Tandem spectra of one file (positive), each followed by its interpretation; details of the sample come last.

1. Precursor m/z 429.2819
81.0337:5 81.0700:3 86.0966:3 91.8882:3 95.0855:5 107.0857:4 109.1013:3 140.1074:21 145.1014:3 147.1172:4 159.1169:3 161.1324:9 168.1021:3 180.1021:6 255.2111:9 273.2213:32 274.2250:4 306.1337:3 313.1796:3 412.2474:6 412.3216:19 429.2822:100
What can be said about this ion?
C21H42NaO7+; most likely C21H42O7 as [M+Na]+. No structure assigned. This ion alone may not settle the call. Retention time: 3.9 min.

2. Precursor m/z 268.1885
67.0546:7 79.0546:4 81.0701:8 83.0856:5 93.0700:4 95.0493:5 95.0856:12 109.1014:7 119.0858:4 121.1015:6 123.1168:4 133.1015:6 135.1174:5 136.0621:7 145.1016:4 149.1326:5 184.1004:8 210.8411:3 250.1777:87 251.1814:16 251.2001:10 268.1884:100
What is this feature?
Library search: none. Candidate ion formulas, none certain: C13H27NNaO3+ 0.25. Losses from the precursor: H2O to 250.1777. Small ions: 136.0621 C5H6N5+, 83.0856 C6H11+, 67.0546 C5H7+. Retention time: 4.1 min.

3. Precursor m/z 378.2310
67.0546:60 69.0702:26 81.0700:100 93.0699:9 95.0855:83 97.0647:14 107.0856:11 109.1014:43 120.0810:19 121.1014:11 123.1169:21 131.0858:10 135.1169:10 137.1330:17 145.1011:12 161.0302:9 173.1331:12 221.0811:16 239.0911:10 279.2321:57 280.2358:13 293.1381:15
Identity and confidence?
Assigned ions: 95.0855 C7H11+, 81.0700 C6H9+. C18H36NO5S+; most likely C18H32O5S as [M+NH4]+. No structure assigned. Retention time: 4.3 min.

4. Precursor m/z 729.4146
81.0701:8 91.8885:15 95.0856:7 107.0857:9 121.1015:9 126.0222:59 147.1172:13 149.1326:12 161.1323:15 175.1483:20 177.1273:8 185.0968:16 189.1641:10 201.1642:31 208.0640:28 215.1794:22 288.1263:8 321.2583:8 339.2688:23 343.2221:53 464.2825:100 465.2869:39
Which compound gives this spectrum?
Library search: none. Formula: undetermined. Small ions: 161.1323 C12H17+, 149.1326 C11H17+, 147.1172 C11H15+, 121.1015 C9H13+, 107.0857 C8H11+, 95.0856 C7H11+, 81.0701 C6H9+. Retention time: 6.1 min.

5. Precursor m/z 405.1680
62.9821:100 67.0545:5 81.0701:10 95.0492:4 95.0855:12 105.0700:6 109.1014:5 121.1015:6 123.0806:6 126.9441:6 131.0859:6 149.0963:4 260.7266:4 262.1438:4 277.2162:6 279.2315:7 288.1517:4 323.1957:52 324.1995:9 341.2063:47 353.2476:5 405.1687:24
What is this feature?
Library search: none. Formula: undetermined. Small ions: 131.0859 C10H11+, 123.0806 C8H11O+, 121.1015 C9H13+, 109.1014 C8H13+, 105.0700 C8H9+, 95.0855 C7H11+, 81.0701 C6H9+, 67.0545 C5H7+. Retention time: 4.2 min.

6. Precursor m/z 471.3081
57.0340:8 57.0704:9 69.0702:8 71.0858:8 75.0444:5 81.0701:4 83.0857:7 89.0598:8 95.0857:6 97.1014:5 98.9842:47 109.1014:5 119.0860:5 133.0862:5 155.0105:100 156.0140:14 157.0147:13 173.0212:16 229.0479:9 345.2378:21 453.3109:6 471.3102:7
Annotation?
C24H48KO6+; most likely C24H48O6 as [M+K]+. No structure assigned. This ion alone may not settle the call. Retention time: 6.0 min.

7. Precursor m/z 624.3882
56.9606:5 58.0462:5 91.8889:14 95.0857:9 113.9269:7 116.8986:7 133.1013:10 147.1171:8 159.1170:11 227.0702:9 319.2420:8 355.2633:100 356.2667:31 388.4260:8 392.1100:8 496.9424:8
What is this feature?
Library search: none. Formula: undetermined. Small ions: 159.1170 C12H15+, 147.1171 C11H15+, 133.1013 C10H13+, 95.0857 C7H11+. Retention time: 5.6 min.

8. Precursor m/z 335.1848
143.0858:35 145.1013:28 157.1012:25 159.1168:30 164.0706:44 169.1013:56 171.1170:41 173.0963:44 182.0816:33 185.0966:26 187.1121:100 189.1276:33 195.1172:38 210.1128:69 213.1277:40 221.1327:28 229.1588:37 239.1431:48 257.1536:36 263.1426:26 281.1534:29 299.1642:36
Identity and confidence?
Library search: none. Formula: undetermined. Losses from the precursor: 2 H2O to 299.1642, 3 H2O to 281.1534, C6H10O4 to 189.1276. Small ions: 171.1170 C13H15+, 169.1013 C13H13+, 159.1168 C12H15+, 157.1012 C12H13+, 145.1013 C11H13+, 143.0858 C11H11+. Retention time: 3.1 min.

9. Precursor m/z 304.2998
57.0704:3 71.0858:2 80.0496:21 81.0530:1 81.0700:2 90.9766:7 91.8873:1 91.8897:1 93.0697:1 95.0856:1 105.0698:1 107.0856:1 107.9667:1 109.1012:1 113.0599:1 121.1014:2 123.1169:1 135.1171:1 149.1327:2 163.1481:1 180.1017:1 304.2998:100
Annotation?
Assigned ions: 149.1327 C11H17+, 121.1014 C9H13+, 81.0700 C6H9+, 80.0496 C5H6N+, 71.0858 C5H11+, 57.0704 C4H9+. Likely Cetylpyridinium, CCCCCCCCCCCCCCCC[n+]1ccccc1 or a close isomer (C21H38N, [M]+). Retention time: 5.5 min.
Chance of each structure for C21H38N [M]+: Cetylpyridinium, CCCCCCCCCCCCCCCC[n+]1ccccc1 89% | other 11%

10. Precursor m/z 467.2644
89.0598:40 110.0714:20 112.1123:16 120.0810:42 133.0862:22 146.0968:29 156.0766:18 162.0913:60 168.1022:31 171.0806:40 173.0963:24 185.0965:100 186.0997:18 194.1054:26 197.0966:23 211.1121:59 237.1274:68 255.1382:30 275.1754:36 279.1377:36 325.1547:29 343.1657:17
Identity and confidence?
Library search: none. Formula: undetermined. Small ions: 156.0766 C6H10N3O2+, 146.0968 C10H12N+, 133.0862 C6H13O3+, 120.0810 C8H10N+, 112.1123 C7H14N+, 110.0714 C5H8N3+, 89.0598 C4H9O2+. Commonly read as 133.0862 (polyethylene glycol unit), 120.0810 (phenylalanine immonium), 110.0714 (histidine immonium), though other structures fit. Retention time: 3.3 min.

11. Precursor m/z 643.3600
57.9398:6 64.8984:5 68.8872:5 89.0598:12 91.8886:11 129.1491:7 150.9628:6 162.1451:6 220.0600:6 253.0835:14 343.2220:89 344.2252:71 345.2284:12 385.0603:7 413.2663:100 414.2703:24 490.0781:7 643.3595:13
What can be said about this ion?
Composition C38H52NaO7+; not identified further. This ion alone may not settle the call. Retention time: 6.2 min.

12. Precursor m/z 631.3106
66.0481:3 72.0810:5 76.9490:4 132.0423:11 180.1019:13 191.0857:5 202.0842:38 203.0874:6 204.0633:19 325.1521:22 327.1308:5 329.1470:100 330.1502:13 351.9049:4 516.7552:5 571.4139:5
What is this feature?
Assigned ions: 204.0633 C9H11NNaO3+, 202.0842 C10H13NNaO2+, 180.1019 C10H14NO2+. Ion formula probably C33H44N4NaO7+. Retention time: 3.7 min.
Chance of each structure for C33H44N4O7 [M+Na]+: CCC1=C(C)C(Cc2[nH]c(Cc3[nH]c(CC4NC(=O)C(C)=C4CCO)c(C)c3CCC(=O)O)c(CCC(=O)O)c2C)NC1=O 25% | other 75%

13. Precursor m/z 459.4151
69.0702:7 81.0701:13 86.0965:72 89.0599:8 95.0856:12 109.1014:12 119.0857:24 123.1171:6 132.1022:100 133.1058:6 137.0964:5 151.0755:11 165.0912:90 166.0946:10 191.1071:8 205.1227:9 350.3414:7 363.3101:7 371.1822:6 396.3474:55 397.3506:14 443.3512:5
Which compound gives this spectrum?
Main product ions: 165.0912 C10H13O2+, 132.1022 C6H14NO2+, 86.0965 C5H12N+. C26H55N2O4+; most likely C26H51NO4 as [M+NH4]+. No structure assigned. Retention time: 6.0 min.
Chance of each structure for C26H51NO4 [M+NH4]+: CCCCCCCCCCCCCCCCCC(O)CC(=O)NC(CC(C)C)C(=O)O (in silico) 13% | 2-(docosanoylamino)-3-hydroxybutanoic acid, CCCCCCCCCCCCCCCCCCCCCC(=O)NC(C(=O)O)C(C)O (in silico) 3% | other 84%

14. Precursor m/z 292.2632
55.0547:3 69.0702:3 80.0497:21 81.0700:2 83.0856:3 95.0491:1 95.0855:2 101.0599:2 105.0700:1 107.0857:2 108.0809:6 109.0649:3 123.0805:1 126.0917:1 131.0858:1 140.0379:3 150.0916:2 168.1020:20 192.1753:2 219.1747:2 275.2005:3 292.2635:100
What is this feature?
Assigned ions: 109.0649 C7H9O+, 108.0809 C7H10N+, 80.0497 C5H6N+, 69.0702 C5H9+. Ion formula probably C19H34NO+. Retention time: 3.8 min.
Chance of each structure for C19H34NO [M]+: OCCCCCCCCCCCCCC[n+]1ccccc1 (in silico) 11% | 1-pyridin-1-ium-1-yltetradecan-2-ol, CCCCCCCCCCCCC(O)C[n+]1ccccc1 5% | other 84%

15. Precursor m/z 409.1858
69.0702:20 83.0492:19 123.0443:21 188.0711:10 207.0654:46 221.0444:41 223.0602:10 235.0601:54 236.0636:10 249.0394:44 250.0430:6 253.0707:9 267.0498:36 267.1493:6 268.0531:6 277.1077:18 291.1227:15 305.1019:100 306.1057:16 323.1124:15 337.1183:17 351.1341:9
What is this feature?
Main product ions: 305.1019 C16H17O6+, 267.0498 C12H11O7+, 249.0394 C12H9O6+, 235.0601 C12H11O5+, 221.0444 C11H9O5+, 207.0654 C11H11O4+. C21H29O8+; most likely C21H28O8 as [M+H]+. No structure assigned. Retention time: 3.9 min.

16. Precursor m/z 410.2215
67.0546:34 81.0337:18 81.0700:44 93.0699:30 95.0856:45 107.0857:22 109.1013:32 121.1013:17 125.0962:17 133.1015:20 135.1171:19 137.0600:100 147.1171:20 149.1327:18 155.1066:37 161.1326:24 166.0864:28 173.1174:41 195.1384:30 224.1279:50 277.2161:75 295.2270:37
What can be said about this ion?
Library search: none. Formula: undetermined. Small ions: 173.1174 C9H17O3+, 155.1066 C9H15O2+, 137.0600 C8H9O2+, 109.1013 C8H13+, 95.0856 C7H11+, 93.0699 C7H9+, 81.0700 C6H9+, 67.0546 C5H7+. Retention time: 3.7 min.

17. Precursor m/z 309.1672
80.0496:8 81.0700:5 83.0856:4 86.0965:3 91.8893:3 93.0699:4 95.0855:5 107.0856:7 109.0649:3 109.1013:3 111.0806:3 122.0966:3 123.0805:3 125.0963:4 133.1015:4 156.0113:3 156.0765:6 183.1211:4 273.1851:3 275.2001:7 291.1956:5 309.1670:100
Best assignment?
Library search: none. Formula: undetermined. Small ions: 156.0765 C6H10N3O2+, 125.0963 C8H13O+, 107.0856 C8H11+, 95.0855 C7H11+, 93.0699 C7H9+, 83.0856 C6H11+, 81.0700 C6H9+, 80.0496 C5H6N+. Retention time: 3.7 min.

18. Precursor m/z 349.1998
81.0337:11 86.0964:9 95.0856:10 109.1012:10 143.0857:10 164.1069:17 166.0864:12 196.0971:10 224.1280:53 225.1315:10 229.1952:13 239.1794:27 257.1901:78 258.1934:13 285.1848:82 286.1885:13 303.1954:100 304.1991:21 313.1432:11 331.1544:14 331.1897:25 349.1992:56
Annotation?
Ion formula probably C18H30NaO5+. This ion alone may not settle the call. Retention time: 3.5 min.

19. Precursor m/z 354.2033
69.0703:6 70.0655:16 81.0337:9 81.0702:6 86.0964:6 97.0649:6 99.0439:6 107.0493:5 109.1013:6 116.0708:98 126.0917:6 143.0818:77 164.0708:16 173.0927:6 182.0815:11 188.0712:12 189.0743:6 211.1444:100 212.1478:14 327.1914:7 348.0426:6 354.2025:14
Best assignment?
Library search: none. Formula: undetermined. Small ions: 143.0818 C6H11N2O2+, 126.0917 C7H12NO+, 116.0708 C5H10NO2+, 86.0964 C5H12N+, 81.0702 C6H9+, 81.0337 C5H5O+, 70.0655 C4H8N+, 69.0703 C5H9+. Commonly read as 70.0655 (proline immonium), though other structures fit. Retention time: 3.4 min.

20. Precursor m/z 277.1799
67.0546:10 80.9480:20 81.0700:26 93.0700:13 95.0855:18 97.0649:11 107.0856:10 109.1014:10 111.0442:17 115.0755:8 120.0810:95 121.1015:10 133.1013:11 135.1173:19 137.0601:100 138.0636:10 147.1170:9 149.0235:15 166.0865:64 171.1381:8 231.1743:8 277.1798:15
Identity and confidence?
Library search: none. Formula: undetermined. Small ions: 137.0601 C8H9O2+, 135.1173 C10H15+, 133.1013 C10H13+, 111.0442 C6H7O2+, 97.0649 C6H9O+, 95.0855 C7H11+, 93.0700 C7H9+, 81.0700 C6H9+. Retention time: 4.4 min.

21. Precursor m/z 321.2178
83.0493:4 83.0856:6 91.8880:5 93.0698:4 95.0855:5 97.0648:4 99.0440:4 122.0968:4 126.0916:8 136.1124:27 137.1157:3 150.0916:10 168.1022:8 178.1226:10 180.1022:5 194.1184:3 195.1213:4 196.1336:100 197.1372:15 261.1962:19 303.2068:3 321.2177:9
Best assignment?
Ion formula probably C18H29N2O3+. Retention time: 3.8 min.

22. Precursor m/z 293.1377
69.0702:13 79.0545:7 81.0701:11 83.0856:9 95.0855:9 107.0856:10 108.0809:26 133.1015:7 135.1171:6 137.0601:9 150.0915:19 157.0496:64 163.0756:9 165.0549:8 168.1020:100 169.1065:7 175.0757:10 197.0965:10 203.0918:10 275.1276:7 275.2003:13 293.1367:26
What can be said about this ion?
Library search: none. Formula: undetermined. Small ions: 150.0915 C9H12NO+, 137.0601 C8H9O2+, 108.0809 C7H10N+, 107.0856 C8H11+, 95.0855 C7H11+, 83.0856 C6H11+, 81.0701 C6H9+, 69.0702 C5H9+. Retention time: 3.6 min.
